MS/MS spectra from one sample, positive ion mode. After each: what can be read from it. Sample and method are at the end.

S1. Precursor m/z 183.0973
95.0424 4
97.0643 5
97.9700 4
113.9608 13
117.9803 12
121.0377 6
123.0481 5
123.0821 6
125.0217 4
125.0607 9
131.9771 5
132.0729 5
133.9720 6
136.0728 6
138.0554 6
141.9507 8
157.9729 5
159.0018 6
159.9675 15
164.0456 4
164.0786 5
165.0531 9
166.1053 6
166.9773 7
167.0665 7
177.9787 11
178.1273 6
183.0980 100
Likely inorganic or metal-containing ion. A better scan would help confirm this. Elutes at 53 s.

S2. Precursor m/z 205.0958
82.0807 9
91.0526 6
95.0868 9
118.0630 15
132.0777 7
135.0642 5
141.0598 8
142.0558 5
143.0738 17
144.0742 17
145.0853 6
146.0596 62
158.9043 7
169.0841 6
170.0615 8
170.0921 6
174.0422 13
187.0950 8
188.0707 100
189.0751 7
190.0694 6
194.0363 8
Likely Tryptophan, NC(Cc1c[nH]c2ccccc12)C(=O)O (C11H12N2O2, [M+H]+). A better scan would help confirm this. Elutes at 56 s.
Chance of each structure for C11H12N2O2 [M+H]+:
  Tryptophan, NC(Cc1c[nH]c2ccccc12)C(=O)O (0.86)
  none of these (0.14)
Peaks:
  188.0707 C11H10NO2+
  146.0596 C9H8NO+

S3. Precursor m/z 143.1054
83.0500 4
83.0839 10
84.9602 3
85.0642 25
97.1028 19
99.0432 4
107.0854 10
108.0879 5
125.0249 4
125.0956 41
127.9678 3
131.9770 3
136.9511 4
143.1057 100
Losses from the precursor: H2O to 125.0956, C2H4O2 to 83.0839. Elutes at 55 s.

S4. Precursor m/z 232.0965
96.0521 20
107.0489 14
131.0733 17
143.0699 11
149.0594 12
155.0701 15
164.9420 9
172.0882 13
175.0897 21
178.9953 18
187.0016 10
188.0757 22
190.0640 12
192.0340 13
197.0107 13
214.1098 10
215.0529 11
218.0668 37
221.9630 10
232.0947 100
Small ions: 107.0489 C7H7O+. Elutes at 84 s.

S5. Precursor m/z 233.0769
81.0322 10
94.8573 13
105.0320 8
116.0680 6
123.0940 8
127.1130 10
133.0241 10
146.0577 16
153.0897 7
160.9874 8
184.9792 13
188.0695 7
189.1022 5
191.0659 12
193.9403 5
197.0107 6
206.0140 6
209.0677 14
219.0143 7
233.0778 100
Ion formula probably C11H14NaO4+. A better scan would help confirm this. Elutes at 76 s.

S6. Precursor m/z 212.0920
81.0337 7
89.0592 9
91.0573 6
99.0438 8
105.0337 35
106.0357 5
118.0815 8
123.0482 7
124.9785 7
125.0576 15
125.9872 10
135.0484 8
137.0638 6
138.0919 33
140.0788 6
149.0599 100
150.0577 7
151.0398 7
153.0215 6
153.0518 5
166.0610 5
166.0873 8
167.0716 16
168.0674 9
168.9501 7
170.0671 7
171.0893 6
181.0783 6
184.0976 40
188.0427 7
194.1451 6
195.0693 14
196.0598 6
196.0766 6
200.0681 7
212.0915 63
Ion formula probably C10H14NO4+. Elutes at 51 s.
Peaks:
  212.0915 C10H14NO4+ precursor
  196.0598 C9H10NO4+
  149.0599 C9H9O2+
  105.0337 C7H5O+
  99.0438 C5H7O2+
  89.0592 C4H9O2+
  81.0337 C5H5O+

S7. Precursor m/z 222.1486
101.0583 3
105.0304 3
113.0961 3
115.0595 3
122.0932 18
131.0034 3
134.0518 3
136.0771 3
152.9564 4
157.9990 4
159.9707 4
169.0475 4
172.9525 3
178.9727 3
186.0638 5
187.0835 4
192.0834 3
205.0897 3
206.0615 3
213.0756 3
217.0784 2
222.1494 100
Ion formula probably C13H20NO2+. Elutes at 65 s.

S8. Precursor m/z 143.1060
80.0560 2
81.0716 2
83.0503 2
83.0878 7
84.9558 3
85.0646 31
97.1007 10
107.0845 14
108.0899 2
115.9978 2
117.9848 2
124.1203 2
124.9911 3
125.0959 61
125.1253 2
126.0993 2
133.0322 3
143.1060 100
C8H15O2+; most likely C8H14O2 as [M+H]+. No structure assigned. A better scan would help confirm this. Elutes at 56 s.
Peaks:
  143.1060 C8H15O2+ precursor
  125.0959 C8H13O+
  107.0845 C8H11+
  97.1007 C7H13+
  85.0646 C5H9O+

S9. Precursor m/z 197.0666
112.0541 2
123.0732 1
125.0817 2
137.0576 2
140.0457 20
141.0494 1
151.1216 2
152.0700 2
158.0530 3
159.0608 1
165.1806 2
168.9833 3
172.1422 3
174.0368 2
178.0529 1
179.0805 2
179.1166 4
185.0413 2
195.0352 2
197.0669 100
C7H9N4O3+; most likely C7H8N4O3 as [M+H]+. No structure assigned. Elutes at 48 s.
Chance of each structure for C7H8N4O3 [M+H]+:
  1,7-dimethyluric acid, Cn1c(=O)[nH]c2[nH]c(=O)n(C)c2c1=O (0.18)
  1,9-dimethyluric acid, Cn1c(=O)[nH]c2c([nH]c(=O)n2C)c1=O (0.04)
  none of these (0.78)
Peaks:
  197.0669 C7H9N4O3+ precursor
  140.0457 C5H6N3O2+
  125.0817 C5H9N4+

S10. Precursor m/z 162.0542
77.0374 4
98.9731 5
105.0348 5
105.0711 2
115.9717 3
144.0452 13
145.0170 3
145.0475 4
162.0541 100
Ion formula probably C9H8NO2+. A better scan would help confirm this. Elutes at 67 s.

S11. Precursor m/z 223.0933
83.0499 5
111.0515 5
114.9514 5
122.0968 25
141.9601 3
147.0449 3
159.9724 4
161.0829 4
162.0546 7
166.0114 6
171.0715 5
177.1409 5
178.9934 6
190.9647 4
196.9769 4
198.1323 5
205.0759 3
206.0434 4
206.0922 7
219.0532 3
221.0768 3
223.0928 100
Ion formula probably C10H16NaO4+. A better scan would help confirm this. Elutes at 86 s.

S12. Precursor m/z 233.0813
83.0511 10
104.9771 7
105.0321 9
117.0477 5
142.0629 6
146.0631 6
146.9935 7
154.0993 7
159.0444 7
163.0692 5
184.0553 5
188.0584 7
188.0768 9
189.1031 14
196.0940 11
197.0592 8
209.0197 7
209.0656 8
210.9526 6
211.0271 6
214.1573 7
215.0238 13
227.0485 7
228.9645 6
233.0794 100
Ion formula probably C13H13O4+. A better scan would help confirm this. Elutes at 80 s.

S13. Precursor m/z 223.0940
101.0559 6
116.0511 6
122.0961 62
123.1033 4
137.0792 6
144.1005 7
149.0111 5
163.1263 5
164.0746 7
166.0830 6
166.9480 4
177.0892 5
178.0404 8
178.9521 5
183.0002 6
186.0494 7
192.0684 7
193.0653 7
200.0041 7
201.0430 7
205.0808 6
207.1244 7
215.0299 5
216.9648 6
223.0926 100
Ion formula probably C10H16NaO4+. A better scan would help confirm this. Elutes at 85 s.

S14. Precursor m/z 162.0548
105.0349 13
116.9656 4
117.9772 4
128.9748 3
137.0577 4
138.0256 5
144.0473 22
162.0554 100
Composition C9H8NO2+; not identified further. A better scan would help confirm this. Elutes at 64 s.

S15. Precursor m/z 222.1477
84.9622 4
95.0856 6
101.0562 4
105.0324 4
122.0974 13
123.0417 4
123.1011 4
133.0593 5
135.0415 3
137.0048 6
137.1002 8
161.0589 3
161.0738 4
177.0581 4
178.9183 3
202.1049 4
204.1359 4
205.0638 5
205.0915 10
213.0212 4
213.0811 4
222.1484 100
Ion formula probably C13H20NO2+. The call may need more than this one scan. Elutes at 65 s.

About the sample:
Source: Homo sapiens
Instrument: maXis
Run details: material: feces
Data set: Danone fermentation study
MassIVE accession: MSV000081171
